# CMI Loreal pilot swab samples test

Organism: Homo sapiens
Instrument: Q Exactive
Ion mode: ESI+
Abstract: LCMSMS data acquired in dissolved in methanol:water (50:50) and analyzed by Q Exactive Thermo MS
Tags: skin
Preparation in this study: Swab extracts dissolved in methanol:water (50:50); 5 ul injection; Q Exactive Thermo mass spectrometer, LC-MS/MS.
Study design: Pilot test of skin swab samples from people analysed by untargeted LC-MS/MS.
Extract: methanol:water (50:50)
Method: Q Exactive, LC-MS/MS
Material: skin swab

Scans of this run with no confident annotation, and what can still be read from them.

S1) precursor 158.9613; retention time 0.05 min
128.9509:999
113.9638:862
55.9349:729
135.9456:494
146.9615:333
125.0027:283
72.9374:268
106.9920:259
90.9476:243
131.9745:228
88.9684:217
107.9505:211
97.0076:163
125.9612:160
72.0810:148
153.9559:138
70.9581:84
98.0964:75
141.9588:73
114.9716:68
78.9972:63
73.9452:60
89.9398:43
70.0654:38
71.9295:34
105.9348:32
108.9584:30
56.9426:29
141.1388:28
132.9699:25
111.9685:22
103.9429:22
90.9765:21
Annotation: Likely inorganic or metal-containing ion. (p = 0.80)

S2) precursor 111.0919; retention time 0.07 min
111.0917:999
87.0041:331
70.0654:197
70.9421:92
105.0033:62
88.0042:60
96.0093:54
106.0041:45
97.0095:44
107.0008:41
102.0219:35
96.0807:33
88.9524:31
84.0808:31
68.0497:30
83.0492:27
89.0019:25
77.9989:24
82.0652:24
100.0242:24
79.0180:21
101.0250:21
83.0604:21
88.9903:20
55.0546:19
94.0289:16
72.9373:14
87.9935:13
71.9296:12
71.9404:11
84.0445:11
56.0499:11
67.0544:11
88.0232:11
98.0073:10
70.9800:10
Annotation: Tentative composition C6H11N2+. This spectrum alone may not be enough to confirm it.

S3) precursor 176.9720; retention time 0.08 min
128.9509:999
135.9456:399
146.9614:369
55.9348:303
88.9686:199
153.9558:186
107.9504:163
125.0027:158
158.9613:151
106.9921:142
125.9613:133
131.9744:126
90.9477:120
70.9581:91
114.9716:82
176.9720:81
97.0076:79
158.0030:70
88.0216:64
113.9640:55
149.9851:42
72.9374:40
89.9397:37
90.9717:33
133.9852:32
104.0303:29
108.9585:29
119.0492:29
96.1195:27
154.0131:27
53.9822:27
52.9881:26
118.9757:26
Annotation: Likely inorganic or metal-containing ion. (p = 0.80)

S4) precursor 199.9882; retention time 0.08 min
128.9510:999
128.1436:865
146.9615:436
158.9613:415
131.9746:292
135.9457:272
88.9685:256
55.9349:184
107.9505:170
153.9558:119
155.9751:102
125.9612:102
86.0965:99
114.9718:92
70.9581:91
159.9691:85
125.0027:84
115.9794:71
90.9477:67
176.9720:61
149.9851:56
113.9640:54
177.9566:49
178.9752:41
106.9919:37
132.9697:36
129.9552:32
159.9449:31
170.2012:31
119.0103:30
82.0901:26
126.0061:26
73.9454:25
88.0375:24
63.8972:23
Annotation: Likely inorganic or metal-containing ion. (p = 0.80)

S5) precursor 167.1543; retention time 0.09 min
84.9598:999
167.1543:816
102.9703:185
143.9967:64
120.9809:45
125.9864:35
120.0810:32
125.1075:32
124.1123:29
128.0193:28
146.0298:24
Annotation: Tentative composition C10H19N2+. This spectrum alone may not be enough to confirm it. Some main peaks are unassigned, so the spectrum may be mixed.

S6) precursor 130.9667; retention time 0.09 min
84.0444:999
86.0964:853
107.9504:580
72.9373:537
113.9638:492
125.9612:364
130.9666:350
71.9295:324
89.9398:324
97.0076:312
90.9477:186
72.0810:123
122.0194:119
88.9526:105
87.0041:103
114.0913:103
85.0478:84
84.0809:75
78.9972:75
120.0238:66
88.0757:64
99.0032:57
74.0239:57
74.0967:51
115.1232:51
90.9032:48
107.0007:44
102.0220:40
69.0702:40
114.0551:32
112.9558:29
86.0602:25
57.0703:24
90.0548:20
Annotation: Probably not a sample metabolite as such: iron adduct ion, FeC2H5NO2+. (p = 0.97)

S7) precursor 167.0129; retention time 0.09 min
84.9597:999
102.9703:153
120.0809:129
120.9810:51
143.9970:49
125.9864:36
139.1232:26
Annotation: Probably not a sample metabolite as such: calcium adduct ion, CaC5H7N2O2+. (p = 0.86)

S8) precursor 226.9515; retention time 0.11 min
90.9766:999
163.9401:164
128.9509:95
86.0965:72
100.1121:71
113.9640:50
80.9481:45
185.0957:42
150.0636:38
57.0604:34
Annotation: Likely inorganic or metal-containing ion. (p = 0.80)

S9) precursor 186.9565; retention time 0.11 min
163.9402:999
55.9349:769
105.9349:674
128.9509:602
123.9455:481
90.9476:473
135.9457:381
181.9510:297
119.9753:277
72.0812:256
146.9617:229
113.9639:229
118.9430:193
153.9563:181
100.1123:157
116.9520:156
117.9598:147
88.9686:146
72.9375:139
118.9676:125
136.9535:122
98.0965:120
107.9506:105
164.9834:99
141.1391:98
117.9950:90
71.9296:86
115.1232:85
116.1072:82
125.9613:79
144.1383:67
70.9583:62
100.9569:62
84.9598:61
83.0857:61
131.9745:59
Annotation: Likely inorganic or metal-containing ion. (p = 0.80)

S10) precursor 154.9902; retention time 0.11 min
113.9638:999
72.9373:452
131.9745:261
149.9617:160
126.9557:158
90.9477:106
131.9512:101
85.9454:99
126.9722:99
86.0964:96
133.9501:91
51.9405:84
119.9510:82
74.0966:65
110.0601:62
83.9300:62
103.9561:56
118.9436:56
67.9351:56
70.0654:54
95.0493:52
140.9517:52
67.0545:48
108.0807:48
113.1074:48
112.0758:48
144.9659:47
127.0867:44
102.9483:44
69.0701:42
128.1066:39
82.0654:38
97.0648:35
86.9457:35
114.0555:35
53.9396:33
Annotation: Likely inorganic or metal-containing ion. (p = 0.80)

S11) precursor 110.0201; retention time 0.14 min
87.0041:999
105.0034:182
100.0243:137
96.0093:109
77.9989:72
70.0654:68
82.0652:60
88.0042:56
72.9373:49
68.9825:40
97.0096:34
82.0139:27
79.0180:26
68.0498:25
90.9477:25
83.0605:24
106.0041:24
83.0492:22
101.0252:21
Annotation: Probably not a sample metabolite as such: magnesium adduct ion, MgC2H4N3O+. (p = 0.91)

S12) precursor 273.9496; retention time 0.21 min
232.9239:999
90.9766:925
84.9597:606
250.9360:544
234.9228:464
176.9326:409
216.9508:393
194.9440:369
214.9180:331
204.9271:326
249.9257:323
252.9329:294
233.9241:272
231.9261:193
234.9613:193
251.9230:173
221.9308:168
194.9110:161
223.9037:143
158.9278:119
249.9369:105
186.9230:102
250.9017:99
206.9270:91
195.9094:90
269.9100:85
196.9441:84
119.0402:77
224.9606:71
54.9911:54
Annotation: Likely inorganic or metal-containing ion. (p = 0.80)

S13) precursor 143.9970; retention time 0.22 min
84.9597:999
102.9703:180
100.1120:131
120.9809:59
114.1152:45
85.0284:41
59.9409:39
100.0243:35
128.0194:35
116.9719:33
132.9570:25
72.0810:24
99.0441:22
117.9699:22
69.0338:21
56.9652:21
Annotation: Likely inorganic or metal-containing ion. (p = 0.80)

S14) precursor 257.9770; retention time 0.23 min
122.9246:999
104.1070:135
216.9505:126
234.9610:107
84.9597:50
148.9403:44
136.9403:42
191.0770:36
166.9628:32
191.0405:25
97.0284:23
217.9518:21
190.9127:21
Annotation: Likely inorganic or metal-containing ion. (p = 0.80)

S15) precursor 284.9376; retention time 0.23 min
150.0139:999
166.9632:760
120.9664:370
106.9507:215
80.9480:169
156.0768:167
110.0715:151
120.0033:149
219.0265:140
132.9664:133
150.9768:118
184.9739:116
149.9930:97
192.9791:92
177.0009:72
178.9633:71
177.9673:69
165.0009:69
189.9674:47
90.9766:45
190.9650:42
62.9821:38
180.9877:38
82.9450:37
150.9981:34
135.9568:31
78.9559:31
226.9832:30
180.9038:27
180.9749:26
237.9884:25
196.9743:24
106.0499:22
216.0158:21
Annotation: Not annotated.

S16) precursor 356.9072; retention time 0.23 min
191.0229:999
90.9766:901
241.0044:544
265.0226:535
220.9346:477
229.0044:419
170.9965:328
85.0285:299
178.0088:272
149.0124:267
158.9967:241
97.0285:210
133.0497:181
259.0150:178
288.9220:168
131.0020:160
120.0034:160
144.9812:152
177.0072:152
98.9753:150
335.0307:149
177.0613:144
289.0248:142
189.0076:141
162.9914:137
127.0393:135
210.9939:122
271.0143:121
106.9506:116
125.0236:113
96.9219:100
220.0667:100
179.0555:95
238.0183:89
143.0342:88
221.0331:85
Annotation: Small ions: 143.0342 C6H7O4+, 133.0497 C5H9O4+, 127.0393 C6H7O3+, 125.0236 C6H5O3+, 97.0285 C5H5O2+, 85.0285 C4H5O2+.
